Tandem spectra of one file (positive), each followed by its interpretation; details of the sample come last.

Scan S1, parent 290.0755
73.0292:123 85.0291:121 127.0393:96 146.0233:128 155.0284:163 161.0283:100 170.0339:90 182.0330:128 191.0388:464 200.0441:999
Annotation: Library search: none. No confident formula. By mass alone: 127.0393 C6H7O3+.

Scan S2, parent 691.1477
72.0078:57 185.0425:61[C6H10NaO5+] 323.0157:137 324.0245:999[C15H9NaO7+•] 325.0311:411 377.0457:88 529.0955:617[C23H22NaO13+] 559.5955:57 629.6526:62 691.1484:998[C29H32NaO18+ precursor]
Annotation: [M+Na]+ of C29H32O18; a weak lead is CC(=O)OCC1OC(OC2C(O)C(CO)OC(Oc3c(-c4ccc(O)c(O)c4)oc4cc(O)cc(O)c4c3=O)C2O)C(O)C(O)C1O or something close to it.

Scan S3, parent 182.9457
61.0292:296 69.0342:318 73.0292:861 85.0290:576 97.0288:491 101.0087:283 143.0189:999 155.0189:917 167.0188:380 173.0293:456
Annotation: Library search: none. No confident formula.

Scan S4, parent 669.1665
303.0500:999[C15H11O7+] 507.1135:145[C23H23O13+]
Annotation: Ion C29H33O18+, likely [M+H]+ of C29H32O18; structure open. Class: Flavonoids.

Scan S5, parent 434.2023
57.0342:95[C3H5O+] 71.0499:532[C4H7O+] 83.0496:99[C5H7O+] 85.0290:999[C4H5O2+] 91.0548:135[C7H7+] 97.0285:103[C5H5O2+] 129.0548:572[C6H9O3+] 147.0652:206[C6H11O4+] 164.0918:115[C6H14NO4+] 309.1174:107
Annotation: [M+NH4]+ of C19H28O10; a weak lead is CC1OC(OC2C(OCc3ccccc3)OC(CO)C(O)C2O)C(O)C(O)C1O or something close to it. Class: Organooxygen compounds.
Ranked candidates for C19H28O10 [M+NH4]+: 0.15 hydrangeifolin I, CC1OC(OCC2OC(OCc3ccccc3)C(O)C(O)C2O)C(O)C(O)C1O; 0.12 CC1OC(OC2C(OCc3ccccc3)OC(CO)C(O)C2O)C(O)C(O)C1O; 0.73 not listed

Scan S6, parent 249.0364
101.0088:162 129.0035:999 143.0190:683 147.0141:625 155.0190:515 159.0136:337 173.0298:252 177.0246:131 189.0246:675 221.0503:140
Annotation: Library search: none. Ranked ion formulas (unconfirmed): C5H14O9P+ (score 0.15, explains 59%).

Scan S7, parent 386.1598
206.0811:999[C11H12NO3+] 386.1598:763[C21H24NO6+ precursor]
Annotation: Ion C21H24NO6+, likely [M+H]+ of C21H23NO6; structure open.
Ranked candidates for C21H24NO6 [M]+: 0.11 1,13-dihydroxy-N-methylcanadine, COc1ccc2c(c1OC)C[N+]1(C)CCc3cc4c(c(O)c3C1C2O)OCO4; 0.89 not listed

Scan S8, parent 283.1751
89.0603:999[C4H9O2+ (*CCOCCO)] 133.0861:422[C6H13O3+ (*CCOCCOCCO)] 177.1118:99[C8H17O4+ (*CCOCCOCCOCCO)] 283.1754:110[C12H27O7+ precursor]
Annotation: [M+H]+ of C12H26O7, probably Hexaethylene glycol, OCCOCCOCCOCCOCCOCCO. Class: Organooxygen compounds.
Ranked candidates for C12H26O7 [M+H]+: 0.83 Hexaethylene glycol, OCCOCCOCCOCCOCCOCCO; 0.17 not listed

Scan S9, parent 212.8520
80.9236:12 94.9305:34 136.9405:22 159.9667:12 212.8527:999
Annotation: Reads as inorganic or metal-containing ion.

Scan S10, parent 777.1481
140.0468:89 198.1254:91 323.0150:127 324.0244:517[C15H9NaO7+•] 324.0574:90 325.0318:999[C15H10NaO7+] 529.0917:312 750.1755:91 758.9568:86 777.1459:284[C32H34NaO21+ precursor]
Annotation: Ion C32H34NaO21+, likely [M+Na]+ of C32H34O21; structure open.

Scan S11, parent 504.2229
178.0863:999[C10H12NO2+] 342.1700:333[C20H24NO4+] 504.2224:763[C26H34NO9+ precursor]
Annotation: [M+H]+ of C26H33NO9; a weak lead is COc1cc2c(cc1OC)C1Cc3ccc(OC)c(OC4OC(CO)C(O)C(O)C4O)c3CN1CC2 or something close to it. Class: Protoberberine alkaloids and derivatives.

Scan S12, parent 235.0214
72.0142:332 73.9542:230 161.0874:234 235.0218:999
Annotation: Ion formula C6H12KO7+; adduct and structure open. Another ion of the same compound would help confirm this.

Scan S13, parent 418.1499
206.0813:999[C11H12NO3+] 400.1415:88 418.1499:216[C21H24NO8+ precursor]
Annotation: Ion C21H24NO8+, likely [M+H]+ of C21H23NO8; structure open.

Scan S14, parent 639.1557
303.0498:999[C15H11O7+] 507.1132:196[C23H23O13+]
Annotation: Ion C28H31O17+, likely [M+H]+ of C28H30O17; structure open. Class: Flavonoids.

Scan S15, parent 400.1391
165.0546:77[C9H9O3+] 192.0654:55[C10H10NO3+] 206.0811:999[C11H12NO3+] 309.0753:74 339.0860:196[C19H15O6+ (loss of C2H7NO)] 351.0858:58 400.1389:958[C21H22NO7+ precursor]
Annotation: [M+H]+ of C21H21NO7; best candidate, uncertain: Narcotoline, COc1ccc2c(c1OC)C(=O)OC2C1c2c(cc3c(c2O)OCO3)CCN1C.
Ranked candidates for C21H21NO7 [M+H]+: 0.55 Narcotoline, COc1ccc2c(c1OC)C(=O)OC2C1c2c(cc3c(c2O)OCO3)CCN1C; 0.03 COc1ccc2c(c1O)C(=O)OC2C1c2c(cc3c(c2OC)OCO3)CCN1C; 0.42 not listed

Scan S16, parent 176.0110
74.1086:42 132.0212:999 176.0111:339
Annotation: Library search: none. Ranked ion formulas (unconfirmed): C6H7ClNO3+ (score 0.46, explains 53%). Precursor loses CO2 to 132.0212.

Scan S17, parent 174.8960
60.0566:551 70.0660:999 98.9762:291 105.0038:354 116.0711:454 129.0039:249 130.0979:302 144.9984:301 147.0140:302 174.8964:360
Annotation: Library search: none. No confident formula.

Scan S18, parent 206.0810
150.0915:22[C9H12NO+ (loss of C2O2)] 176.0707:21[C10H10NO2+ (loss of CH2O)] 178.0862:20[C10H12NO2+ (loss of CO)] 206.0812:999[C11H12NO3+ precursor]
Annotation: Ion C11H12NO3+, likely [M+H]+ of C11H11NO3; structure open.

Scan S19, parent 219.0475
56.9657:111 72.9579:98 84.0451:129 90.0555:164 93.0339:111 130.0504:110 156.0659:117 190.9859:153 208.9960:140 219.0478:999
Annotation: Ion formula C6H12NaO7+; adduct and structure open. Another ion of the same compound would help confirm this.

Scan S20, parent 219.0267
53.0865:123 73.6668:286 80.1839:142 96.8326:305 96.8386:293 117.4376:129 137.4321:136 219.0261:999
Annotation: Ion formula C9H8NaO5+; adduct and structure open. Possibly formed in the source. Much of the strong signal is not assigned to this ion.

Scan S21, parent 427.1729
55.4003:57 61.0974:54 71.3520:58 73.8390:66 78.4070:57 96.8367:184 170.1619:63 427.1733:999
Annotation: Ion formula C19H32KO8+; adduct and structure open. Another ion of the same compound would help confirm this.

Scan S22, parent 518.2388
192.1019:999[C11H14NO2+] 354.1548:41[C17H24NO7+] 356.1856:264[C21H26NO4+] 518.2389:582[C27H36NO9+ precursor]
Annotation: Ion C27H36NO9+, likely [M+H]+ of C27H35NO9; structure open.

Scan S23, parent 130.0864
84.0452:549[C4H6NO+ (loss of C2H6O)] 84.0815:999[C5H10N+ (loss of CH2O2)] 130.0862:164[C6H12NO2+ precursor]
Annotation: [M+H]+ of C6H11NO2; best candidate, uncertain: Pipecolic acid, O=C(O)C1CCCCN1. Class: Carboxylic acids and derivatives.
Ranked candidates for C6H11NO2 [M+H]+: 0.70 Pipecolic acid, O=C(O)C1CCCCN1; 0.30 not listed

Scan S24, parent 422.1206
206.0813:145[C11H12NO3+] 228.0630:999[C11H11NNaO3+]
Annotation: Ion formula probably C21H21NNaO7+.
Ranked candidates for C21H21NO7 [M+Na]+: 0.28 Narcotoline, COc1ccc2c(c1OC)C(=O)OC2C1c2c(cc3c(c2O)OCO3)CCN1C; 0.72 not listed

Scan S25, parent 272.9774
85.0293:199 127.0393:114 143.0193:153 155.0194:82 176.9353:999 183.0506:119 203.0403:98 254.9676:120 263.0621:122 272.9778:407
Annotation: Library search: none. No confident formula. Precursor loses H2O to 254.9676.

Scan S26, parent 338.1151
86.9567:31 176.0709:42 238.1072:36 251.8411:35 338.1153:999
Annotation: Ion formula C18H21KNO3+; adduct and structure open. Another ion of the same compound would help confirm this.

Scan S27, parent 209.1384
59.0500:999[C3H7O+] 74.0970:109 89.0603:422[C4H9O2+] 100.0248:74 103.0759:909[C5H11O2+ (*CCOCCOC)] 133.0858:215[C6H13O3+ (loss of C3H8O2)] 185.9281:205 203.9379:174
Annotation: [M+H]+ of C9H20O5, probably COCCOCCOCCOCCO. Class: Organooxygen compounds.
Ranked candidates for C9H20O5 [M+H]+: 0.81 COCCOCCOCCOCCO; 0.19 not listed

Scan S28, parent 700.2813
137.0596:999[C8H9O2+] 161.0596:153[C10H9O2+] 175.0748:225[C11H11O2+] 187.0755:149[C12H11O2+] 251.1064:271[C17H15O2+] 279.1007:277 311.1274:669 323.1278:244[C20H19O4+] 341.1378:164 503.1911:159[C26H31O10+]
Annotation: [M+NH4]+ of C32H42O16; a weak lead is COc1cc(C2Oc3c(OC)cc(C=CCOC4OC(CO)C(O)C(O)C4O)cc3C2CO)ccc1OC1OC(CO)C(O)C(O)C1O or something close to it. Class: 2-arylbenzofuran flavonoids.

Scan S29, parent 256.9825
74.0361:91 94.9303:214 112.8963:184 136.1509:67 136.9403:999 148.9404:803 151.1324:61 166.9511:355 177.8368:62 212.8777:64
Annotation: Reads as inorganic or metal-containing ion.

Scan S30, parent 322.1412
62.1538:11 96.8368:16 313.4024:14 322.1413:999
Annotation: Ion formula C18H21NNaO3+; adduct and structure open. Another ion of the same compound would help confirm this.
